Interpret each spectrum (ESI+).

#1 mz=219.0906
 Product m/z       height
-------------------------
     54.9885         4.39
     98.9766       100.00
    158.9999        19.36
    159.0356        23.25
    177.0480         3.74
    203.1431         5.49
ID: Likely metal adduct ion. It comes off at 11.4 min.

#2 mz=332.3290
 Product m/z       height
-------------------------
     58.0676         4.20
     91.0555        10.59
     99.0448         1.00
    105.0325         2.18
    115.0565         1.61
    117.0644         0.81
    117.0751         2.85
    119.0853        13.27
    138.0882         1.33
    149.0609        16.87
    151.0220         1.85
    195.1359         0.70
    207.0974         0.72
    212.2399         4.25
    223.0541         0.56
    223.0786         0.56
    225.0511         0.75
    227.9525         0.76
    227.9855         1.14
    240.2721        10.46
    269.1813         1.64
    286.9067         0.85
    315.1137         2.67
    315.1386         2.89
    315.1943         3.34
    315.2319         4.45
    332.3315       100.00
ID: Composition C23H42N+; not identified further. A better scan would help confirm this. It comes off at 11.4 min.

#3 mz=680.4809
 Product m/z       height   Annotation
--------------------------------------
    439.1983         4.87
    495.2653        22.94 C30H40O4P+ loss of C12H27N
    551.3293        24.05 C34H48O4P+ loss of C8H19N
    607.3888        30.52 C38H56O4P+ loss of C4H11N
    663.4499       100.00 C42H64O4P+ loss of NH3
    680.4767        15.59 C42H67NO4P+ precursor
ID: [M+NH4]+ of C42H63O4P; probably Tris(2,4-di-tert-butylphenyl)phosphate, CC(C)(C)c1ccc(OP(=O)(Oc2ccc(C(C)(C)C)cc2C(C)(C)C)Oc2ccc(C(C)(C)C)cc2C(C)(C)C)c(C(C)(C)C)c1 or a near isomer. Class: Organic phosphoric acids and derivatives. It comes off at 11.3 min.
Candidates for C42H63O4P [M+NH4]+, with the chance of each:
  Tris(2,4-di-tert-butylphenyl)phosphate, CC(C)(C)c1ccc(OP(=O)(Oc2ccc(C(C)(C)C)cc2C(C)(C)C)Oc2ccc(C(C)(C)C)cc2C(C)(C)C)c(C(C)(C)C)c1, p=0.36
  tris(3,5-ditert-butylphenyl) phosphate, CC(C)(C)c1cc(OP(=O)(Oc2cc(C(C)(C)C)cc(C(C)(C)C)c2)Oc2cc(C(C)(C)C)cc(C(C)(C)C)c2)cc(C(C)(C)C)c1, p=0.04
  none of these, p=0.60

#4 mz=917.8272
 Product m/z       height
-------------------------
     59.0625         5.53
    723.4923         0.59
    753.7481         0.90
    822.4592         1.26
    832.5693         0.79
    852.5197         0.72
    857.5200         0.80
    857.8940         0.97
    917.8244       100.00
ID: Composition C57H109N2O6+; not identified further. Another ion of the same compound would help confirm this. It comes off at 15.5 min.

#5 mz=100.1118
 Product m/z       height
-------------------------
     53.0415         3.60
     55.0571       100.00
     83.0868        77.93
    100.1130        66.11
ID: Composition C6H14N+; not identified further. It comes off at 19.5 min.

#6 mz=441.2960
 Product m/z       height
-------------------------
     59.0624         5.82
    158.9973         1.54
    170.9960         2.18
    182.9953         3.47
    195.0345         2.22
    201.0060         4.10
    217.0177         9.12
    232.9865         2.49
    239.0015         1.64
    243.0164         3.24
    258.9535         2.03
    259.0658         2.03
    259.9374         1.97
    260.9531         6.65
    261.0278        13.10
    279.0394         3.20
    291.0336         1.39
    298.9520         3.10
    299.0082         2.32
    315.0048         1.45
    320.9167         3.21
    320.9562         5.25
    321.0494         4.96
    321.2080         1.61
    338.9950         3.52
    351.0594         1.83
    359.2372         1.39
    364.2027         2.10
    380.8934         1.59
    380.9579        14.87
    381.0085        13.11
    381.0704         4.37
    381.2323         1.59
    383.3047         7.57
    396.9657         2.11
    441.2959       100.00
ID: Best ion formula, uncertain: C26H42NaO4+. Another ion of the same compound would help confirm this. It comes off at 17.3 min.

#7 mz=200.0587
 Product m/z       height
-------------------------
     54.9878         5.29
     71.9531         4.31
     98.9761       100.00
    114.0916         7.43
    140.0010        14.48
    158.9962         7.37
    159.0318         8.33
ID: Reads as calcium adduct ion (CaC7H14NO3+). It comes off at 13.0 min.

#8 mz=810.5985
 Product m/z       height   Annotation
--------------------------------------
    184.0732        11.01 C5H15NO4P+
    523.4732         1.59  C33H63O4+
    537.4855         5.50  C34H65O4+
    551.5037         3.76  C35H67O4+
    565.5183         1.67  C36H69O4+
    616.1736         4.97
    627.5284         0.83
    751.5236         1.45 C43H76O8P+ loss of C3H9N
    751.5845         0.66
    793.5117         0.68
    810.5974       100.00 C46H85NO8P+ precursor
ID: Likely the lipid PC 38:4 (C46H84NO8P, [M+H]+). It comes off at 12.3 min.

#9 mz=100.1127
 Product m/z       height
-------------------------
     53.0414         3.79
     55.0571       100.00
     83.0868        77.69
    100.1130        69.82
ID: Composition C6H14N+; not identified further. It comes off at 18.5 min.

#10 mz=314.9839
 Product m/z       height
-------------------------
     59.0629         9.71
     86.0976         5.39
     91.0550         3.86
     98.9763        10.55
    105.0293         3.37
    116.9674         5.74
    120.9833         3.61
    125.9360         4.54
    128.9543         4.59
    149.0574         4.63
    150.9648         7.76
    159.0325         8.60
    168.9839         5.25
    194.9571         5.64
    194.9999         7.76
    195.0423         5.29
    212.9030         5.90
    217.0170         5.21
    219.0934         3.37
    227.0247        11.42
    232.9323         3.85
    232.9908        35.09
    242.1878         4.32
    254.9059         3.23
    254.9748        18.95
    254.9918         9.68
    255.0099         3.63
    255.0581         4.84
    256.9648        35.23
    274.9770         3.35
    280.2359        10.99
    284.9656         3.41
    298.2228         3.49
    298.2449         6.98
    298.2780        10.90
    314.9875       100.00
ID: By mass alone: 91.0550 C7H7+, 86.0976 C5H12N+. Often a marker: 86.0976 (leucine or isoleucine immonium); isomers are possible. It comes off at 14.6 min.

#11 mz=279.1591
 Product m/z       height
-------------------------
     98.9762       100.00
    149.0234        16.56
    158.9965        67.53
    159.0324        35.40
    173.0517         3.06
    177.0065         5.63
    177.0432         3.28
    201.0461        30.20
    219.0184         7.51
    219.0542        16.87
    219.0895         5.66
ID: Reads as calcium adduct ion (CaC10H27N2O4+). It comes off at 19.5 min.

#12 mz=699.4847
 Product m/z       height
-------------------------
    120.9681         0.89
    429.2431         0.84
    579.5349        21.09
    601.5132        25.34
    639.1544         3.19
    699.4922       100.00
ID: Candidate ion formulas, none certain: C39H73O6P2+ (79% of fragment height). It comes off at 16.5 min.

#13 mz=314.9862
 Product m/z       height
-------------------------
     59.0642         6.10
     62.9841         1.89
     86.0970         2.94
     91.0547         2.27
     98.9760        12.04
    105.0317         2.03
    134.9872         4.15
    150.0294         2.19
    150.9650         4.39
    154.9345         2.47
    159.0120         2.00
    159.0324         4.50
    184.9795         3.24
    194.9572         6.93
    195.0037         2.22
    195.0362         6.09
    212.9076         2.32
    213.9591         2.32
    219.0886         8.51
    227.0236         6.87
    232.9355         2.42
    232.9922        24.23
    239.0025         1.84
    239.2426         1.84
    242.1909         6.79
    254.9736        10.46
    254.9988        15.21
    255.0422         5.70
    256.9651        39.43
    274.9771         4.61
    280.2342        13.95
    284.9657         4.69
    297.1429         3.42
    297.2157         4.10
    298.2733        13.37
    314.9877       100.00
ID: Likely metal adduct ion. It comes off at 16.4 min.

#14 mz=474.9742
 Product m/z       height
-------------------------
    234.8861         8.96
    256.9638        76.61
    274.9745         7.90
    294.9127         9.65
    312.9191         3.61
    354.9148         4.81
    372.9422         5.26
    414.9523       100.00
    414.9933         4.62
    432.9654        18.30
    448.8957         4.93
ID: Likely inorganic or metal-containing ion. A better scan would help confirm this. It comes off at 18.3 min.

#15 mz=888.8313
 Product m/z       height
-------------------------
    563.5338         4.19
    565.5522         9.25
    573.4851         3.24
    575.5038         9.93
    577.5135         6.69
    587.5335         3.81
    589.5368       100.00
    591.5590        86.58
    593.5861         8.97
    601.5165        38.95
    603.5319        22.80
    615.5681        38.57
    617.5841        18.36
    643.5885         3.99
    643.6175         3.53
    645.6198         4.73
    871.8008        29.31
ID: Best ion formula, uncertain: C57H110NO5+. A better scan would help confirm this. It comes off at 11.1 min.

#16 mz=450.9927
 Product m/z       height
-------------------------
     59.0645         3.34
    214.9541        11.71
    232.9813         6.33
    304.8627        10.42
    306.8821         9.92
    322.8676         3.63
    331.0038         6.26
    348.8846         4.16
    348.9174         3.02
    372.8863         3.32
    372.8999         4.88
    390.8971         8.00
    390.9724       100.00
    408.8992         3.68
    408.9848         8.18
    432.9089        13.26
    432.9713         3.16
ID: Likely inorganic or metal-containing ion. It comes off at 18.6 min.

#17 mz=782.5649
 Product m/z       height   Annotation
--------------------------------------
    184.0730        14.82
    395.0724         0.82
    495.4377         0.72 C29H60NaO4+
    509.4578         2.64
    523.4688         3.02 C31H64NaO4+
    537.4895         2.91
    589.0938         0.57
    599.4911         1.86
    723.4681         0.74
    723.4959         2.71 C39H73NaO8P+ loss of C3H9N
    744.4717         0.68
    780.0416         1.01
    782.5675       100.00 C42H82NNaO8P+ precursor
ID: Best ion formula, uncertain: C42H82NNaO8P+. Class: Glycerophospholipids. It comes off at 16.0 min.

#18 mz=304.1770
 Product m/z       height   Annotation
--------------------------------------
     69.0352         5.78
    111.1167         5.30 C8H15+ loss of C6H11NO6
    113.0596       100.00 C6H9O2+ loss of C8H17NO4
    183.9520         6.57
    199.1694         5.48 C12H23O2+ loss of C2H3NO4
    262.9822         8.27
    287.1487        13.38 C14H23O6+ loss of NH3
    304.1774        20.75 C14H26NO6+ precursor
ID: Best ion formula, uncertain: C14H26NO6+. A better scan would help confirm this. It comes off at 12.4 min.

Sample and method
Sample origin: Homo sapiens
Method: positive mode QTOF
Clinical group: bipolar disorder (type I)
Material: fasted plasma
Title: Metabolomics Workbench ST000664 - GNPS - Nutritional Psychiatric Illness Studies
